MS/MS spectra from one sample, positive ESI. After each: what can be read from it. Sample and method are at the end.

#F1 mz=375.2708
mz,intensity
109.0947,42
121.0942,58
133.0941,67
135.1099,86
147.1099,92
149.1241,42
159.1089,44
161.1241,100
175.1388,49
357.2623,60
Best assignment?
Formula: undetermined. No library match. RT = 10.1 min

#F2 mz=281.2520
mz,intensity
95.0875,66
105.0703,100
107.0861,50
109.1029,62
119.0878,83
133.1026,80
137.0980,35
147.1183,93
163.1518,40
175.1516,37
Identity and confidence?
Formula: undetermined. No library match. RT = 9.6 min

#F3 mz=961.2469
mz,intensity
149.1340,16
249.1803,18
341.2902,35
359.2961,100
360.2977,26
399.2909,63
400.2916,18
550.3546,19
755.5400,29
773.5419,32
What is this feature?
Formula: undetermined. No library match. RT = 10.0 min

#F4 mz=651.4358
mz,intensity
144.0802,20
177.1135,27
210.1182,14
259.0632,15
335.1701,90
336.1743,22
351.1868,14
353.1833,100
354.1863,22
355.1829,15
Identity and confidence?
Small ions: 144.0802 C10H10N+. Formula: undetermined. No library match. RT = 9.7 min

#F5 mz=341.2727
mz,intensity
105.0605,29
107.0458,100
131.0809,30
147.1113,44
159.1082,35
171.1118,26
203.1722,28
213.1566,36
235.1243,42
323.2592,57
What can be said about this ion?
Formula: undetermined. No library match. RT = 9.7 min

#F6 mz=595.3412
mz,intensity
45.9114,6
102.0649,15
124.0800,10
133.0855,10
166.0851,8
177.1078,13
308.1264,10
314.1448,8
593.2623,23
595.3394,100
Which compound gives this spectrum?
Small ions: 102.0649 C3H8N3O+. Formula: undetermined. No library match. RT = 9.5 min

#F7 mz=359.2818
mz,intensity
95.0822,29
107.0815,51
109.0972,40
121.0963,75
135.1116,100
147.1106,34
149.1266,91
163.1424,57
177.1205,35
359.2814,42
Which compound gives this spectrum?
Small ions: 135.1116 C5H15N2O2+, 121.0963 C4H13N2O2+. Formula: undetermined. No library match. RT = 9.7 min

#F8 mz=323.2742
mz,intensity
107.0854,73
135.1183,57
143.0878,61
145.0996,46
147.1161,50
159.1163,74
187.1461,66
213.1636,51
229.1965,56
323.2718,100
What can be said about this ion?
Ion formula C24H35+; adduct and structure open. RT = 9.9 min

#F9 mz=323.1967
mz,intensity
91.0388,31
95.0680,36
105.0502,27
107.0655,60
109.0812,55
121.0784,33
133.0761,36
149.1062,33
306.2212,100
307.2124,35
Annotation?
Small ions: 91.0388 C3H7O3+. Formula: undetermined. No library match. RT = 10.3 min

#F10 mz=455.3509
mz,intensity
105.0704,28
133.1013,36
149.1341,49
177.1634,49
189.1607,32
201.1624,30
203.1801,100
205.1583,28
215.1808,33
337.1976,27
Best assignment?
Ion formula C30H47O3+; adduct and structure open. Much of the strong signal is not assigned to this ion. RT = 9.5 min

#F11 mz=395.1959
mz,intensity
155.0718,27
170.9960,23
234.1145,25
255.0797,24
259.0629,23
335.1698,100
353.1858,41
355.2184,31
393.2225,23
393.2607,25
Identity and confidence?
C23H27N2O4+; most likely C23H26N2O4 as [M+H]+. No structure assigned. Much of the strong signal is not assigned to this ion. RT = 9.6 min

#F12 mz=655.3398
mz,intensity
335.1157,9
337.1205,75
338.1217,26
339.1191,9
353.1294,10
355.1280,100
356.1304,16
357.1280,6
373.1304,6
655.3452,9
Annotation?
Candidate ion formulas, none certain: C32H51N2O12+ 0.46. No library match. RT = 10.3 min

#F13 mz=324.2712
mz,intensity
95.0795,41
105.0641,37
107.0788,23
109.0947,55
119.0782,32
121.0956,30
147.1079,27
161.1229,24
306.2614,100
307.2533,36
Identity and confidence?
Mass differences fit H2O to 306.2614. Small ions: 121.0956 C4H13N2O2+. Formula: undetermined. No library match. RT = 10.2 min

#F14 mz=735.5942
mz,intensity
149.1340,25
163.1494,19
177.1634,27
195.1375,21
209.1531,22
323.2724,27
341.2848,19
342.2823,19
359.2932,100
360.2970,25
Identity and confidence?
[M+H]+ of C48H78O5; a weak lead is CC(CCC(=O)OC1CCC2(C)C(CCC3C2CCC2(C)C(C(C)CCC(=O)O)CCC32)C1)C1CCC2C3CCC4CC(O)CCC4(C)C3CCC12C or something close to it. (p = 0.51). RT = 10.0 min.
Peak assignments: m/z 359.2932 C24H39O2+ | m/z 341.2848 C24H37O+ | m/z 323.2724 C24H35+ | m/z 209.1531 C13H21O2+ | m/z 195.1375 C12H19O2+ | m/z 177.1634 C13H21+
Candidates for C48H78O5 [M+H]+, with the chance of each: CC(CCC(=O)OC1CCC2(C)C(CCC3C2CCC2(C)C(C(C)CCC(=O)O)CCC32)C1)C1CCC2C3CCC4CC(O)CCC4(C)C3CCC12C 0.24 | CC(CCC(=O)OC(=O)CCC(C)C1CCC2C3CCC4CC(O)CCC4(C)C3CCC12C)C1CCC2C3CCC4CC(O)CCC4(C)C3CCC12C 0.04 | something else 0.72

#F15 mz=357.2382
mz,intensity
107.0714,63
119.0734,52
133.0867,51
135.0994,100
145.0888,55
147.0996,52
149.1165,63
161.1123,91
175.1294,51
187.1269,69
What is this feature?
Small ions: 149.1165 C7H17O3+. Formula: undetermined. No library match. RT = 10.1 min

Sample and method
Sample origin: Homo sapiens
Instrument: maXis
Preparation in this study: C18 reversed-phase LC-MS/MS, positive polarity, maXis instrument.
Run details: method: C18 LC-MS/MS, positive mode, maXis; clinical group: inflammatory bowel disease; material: stool
Project: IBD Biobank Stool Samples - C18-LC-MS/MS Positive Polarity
